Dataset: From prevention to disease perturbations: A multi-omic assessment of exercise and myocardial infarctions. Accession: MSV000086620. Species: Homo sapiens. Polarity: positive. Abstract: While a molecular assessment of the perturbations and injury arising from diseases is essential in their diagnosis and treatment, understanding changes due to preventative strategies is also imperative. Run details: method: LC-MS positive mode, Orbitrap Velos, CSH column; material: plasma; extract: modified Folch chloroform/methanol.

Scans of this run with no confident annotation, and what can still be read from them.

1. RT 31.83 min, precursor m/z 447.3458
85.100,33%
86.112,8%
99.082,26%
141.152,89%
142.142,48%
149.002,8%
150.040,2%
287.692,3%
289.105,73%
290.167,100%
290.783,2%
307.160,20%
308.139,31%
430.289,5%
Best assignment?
Ion formula probably C28H47O4+. Some main peaks are unassigned, so the spectrum may be mixed.

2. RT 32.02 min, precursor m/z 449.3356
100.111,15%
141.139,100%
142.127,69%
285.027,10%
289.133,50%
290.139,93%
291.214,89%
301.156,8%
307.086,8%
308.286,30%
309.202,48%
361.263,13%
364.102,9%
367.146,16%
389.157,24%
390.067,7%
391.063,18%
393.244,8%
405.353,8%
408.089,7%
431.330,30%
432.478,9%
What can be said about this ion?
Ion formula probably C26H45N2O4+. This scan alone may not settle the call. Some main peaks are unassigned, so the spectrum may be mixed.

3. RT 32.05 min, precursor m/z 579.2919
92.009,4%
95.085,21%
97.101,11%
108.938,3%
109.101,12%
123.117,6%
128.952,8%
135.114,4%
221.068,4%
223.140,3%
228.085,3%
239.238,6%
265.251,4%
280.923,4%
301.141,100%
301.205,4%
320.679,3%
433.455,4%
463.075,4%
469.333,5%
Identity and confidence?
Ion formula probably C32H44NaO8+. Confidence 0.59.
Peaks:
  m/z 301.141 C16H22NaO4+
  m/z 123.117 C9H15+
  m/z 109.101 C8H13+
  m/z 97.101 C7H13+
  m/z 95.085 C7H11+

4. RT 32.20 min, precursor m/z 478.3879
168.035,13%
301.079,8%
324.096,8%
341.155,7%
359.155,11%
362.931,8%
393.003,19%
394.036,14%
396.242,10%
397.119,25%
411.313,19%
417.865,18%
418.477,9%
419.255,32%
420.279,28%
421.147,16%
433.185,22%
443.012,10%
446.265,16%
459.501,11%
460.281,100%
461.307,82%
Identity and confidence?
Ion formula probably C29H52NO4+. Some main peaks are unassigned, so the spectrum may be mixed.

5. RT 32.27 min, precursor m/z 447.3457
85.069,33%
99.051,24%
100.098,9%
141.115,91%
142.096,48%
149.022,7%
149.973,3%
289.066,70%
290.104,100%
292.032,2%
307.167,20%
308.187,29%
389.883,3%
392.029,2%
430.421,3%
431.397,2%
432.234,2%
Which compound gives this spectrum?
Ion formula probably C28H47O4+. This scan alone may not settle the call. Some main peaks are unassigned, so the spectrum may be mixed.

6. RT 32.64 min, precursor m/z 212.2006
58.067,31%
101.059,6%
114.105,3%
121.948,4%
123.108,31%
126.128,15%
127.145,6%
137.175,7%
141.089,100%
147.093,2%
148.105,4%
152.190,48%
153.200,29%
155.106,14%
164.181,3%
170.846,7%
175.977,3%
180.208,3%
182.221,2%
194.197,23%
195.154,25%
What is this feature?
Ion formula probably C13H26NO+. This scan alone may not settle the call. Some main peaks are unassigned, so the spectrum may be mixed.

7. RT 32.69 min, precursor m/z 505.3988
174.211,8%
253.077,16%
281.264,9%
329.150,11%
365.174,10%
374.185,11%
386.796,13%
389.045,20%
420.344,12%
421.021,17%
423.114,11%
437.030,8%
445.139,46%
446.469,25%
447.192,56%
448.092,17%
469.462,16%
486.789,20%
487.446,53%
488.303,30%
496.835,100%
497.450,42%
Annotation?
Ion formula probably C30H53N2O4+. This scan alone may not settle the call. Some main peaks are unassigned, so the spectrum may be mixed.

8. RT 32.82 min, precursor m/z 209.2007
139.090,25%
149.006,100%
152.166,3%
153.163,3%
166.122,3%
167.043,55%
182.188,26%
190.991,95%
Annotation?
Likely siloxane background ion. This scan alone may not settle the call. Confidence 0.93.

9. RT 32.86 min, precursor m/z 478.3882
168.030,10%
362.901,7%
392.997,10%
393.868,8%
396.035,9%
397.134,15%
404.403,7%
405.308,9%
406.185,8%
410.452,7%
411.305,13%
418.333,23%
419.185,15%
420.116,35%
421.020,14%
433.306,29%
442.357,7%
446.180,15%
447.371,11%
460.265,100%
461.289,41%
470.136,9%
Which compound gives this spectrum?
Ion formula probably C29H52NO4+. Some main peaks are unassigned, so the spectrum may be mixed.

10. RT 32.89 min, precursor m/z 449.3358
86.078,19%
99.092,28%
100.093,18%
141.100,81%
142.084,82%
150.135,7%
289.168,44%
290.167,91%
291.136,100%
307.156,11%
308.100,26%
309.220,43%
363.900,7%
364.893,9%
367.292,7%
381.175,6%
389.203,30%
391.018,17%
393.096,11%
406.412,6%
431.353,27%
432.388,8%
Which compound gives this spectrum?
Ion formula probably C26H45N2O4+. This scan alone may not settle the call. Some main peaks are unassigned, so the spectrum may be mixed.

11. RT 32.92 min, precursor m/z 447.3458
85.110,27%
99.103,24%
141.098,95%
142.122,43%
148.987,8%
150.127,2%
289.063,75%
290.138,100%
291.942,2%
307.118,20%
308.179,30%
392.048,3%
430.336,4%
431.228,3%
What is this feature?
Ion formula probably C28H47O4+. This scan alone may not settle the call. Some main peaks are unassigned, so the spectrum may be mixed.

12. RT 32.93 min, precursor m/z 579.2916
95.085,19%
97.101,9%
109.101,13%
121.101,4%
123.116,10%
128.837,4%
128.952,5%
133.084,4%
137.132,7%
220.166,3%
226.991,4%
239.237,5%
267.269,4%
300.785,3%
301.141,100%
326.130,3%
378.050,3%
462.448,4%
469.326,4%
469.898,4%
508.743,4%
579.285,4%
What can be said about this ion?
Ion formula probably C32H44NaO8+. Confidence 0.59.
Peaks:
  m/z 301.141 C16H22NaO4+
  m/z 267.269 C18H35O+
  m/z 239.237 C16H31O+
  m/z 137.132 C10H17+
  m/z 123.116 C9H15+
  m/z 109.101 C8H13+
  m/z 97.101 C7H13+
  m/z 95.085 C7H11+

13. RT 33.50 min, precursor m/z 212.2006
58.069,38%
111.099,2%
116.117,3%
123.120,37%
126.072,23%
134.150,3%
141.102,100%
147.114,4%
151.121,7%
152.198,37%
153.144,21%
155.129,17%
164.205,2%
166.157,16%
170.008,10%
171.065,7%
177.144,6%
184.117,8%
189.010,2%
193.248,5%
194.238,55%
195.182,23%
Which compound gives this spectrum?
Ion formula probably C13H26NO+. Some main peaks are unassigned, so the spectrum may be mixed.

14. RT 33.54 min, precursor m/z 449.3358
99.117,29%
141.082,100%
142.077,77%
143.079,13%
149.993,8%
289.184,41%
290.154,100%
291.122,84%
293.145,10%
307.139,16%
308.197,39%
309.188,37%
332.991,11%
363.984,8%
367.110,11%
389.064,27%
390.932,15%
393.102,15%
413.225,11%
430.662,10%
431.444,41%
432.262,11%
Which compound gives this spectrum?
Ion formula probably C26H45N2O4+. This scan alone may not settle the call. Some main peaks are unassigned, so the spectrum may be mixed.

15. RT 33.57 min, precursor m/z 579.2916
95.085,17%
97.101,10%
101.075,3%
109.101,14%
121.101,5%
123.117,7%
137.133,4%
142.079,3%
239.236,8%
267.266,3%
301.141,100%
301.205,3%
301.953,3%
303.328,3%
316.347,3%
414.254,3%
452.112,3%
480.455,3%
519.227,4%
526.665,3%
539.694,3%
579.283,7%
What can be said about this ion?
Ion formula probably C32H44NaO8+. Confidence 0.59.
Peaks:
  m/z 301.141 C16H22NaO4+
  m/z 239.236 C16H31O+
  m/z 123.117 C9H15+
  m/z 121.101 C9H13+
  m/z 109.101 C8H13+
  m/z 97.101 C7H13+
  m/z 95.085 C7H11+

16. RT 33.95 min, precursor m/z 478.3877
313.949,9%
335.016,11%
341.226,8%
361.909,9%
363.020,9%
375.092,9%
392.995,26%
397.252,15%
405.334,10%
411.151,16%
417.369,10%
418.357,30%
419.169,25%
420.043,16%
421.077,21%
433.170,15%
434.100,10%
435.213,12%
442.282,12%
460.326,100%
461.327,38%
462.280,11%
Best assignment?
Ion formula probably C29H52NO4+. Some main peaks are unassigned, so the spectrum may be mixed.

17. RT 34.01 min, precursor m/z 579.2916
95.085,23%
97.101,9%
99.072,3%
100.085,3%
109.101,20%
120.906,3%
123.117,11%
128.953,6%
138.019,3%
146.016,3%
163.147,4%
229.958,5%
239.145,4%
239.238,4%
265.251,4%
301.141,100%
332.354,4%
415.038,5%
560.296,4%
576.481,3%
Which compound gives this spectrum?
Ion formula probably C32H44NaO8+. Confidence 0.59.
Peaks:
  m/z 301.141 C16H22NaO4+
  m/z 123.117 C9H15+
  m/z 109.101 C8H13+
  m/z 97.101 C7H13+
  m/z 95.085 C7H11+
